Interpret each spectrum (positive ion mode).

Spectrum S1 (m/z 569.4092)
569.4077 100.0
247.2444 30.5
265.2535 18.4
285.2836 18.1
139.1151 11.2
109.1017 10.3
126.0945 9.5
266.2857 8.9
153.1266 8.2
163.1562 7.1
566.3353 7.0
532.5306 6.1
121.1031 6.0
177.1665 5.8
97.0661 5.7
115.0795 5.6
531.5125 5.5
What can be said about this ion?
Fragments with one fitting formula: 163.1562 C6H19N4O+, 109.1017 C8H13+, 97.0661 C6H9O+. tR 502 s.

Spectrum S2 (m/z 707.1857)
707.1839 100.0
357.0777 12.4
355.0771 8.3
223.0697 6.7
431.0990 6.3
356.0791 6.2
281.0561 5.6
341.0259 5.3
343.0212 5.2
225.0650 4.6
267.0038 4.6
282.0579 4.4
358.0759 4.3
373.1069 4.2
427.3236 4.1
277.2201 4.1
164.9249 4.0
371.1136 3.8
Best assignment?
Best ion formula, uncertain: C30H36NaO18+. A better scan would help confirm this. tR 557 s.
Fragment ions: 707.1839 C30H36NaO18+ (precursor); 281.0561 C18H10NaO2+

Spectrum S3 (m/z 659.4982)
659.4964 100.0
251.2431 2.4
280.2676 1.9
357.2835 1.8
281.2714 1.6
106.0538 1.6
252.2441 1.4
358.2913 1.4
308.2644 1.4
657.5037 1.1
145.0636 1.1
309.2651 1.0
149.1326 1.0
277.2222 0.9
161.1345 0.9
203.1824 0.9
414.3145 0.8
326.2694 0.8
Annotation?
Best ion formula, uncertain: C42H68NaO4+. This ion alone may not settle the call. tR 603 s.

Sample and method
Species: Homo sapiens
Instrument: maXis
Preparation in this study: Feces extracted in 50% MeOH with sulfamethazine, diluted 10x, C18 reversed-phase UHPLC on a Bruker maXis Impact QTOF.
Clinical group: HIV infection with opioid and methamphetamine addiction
Treatment: with buffer
Extract: 50% methanol
Material: feces
Method: C18 RP-UHPLC, Bruker maXis Impact
Title: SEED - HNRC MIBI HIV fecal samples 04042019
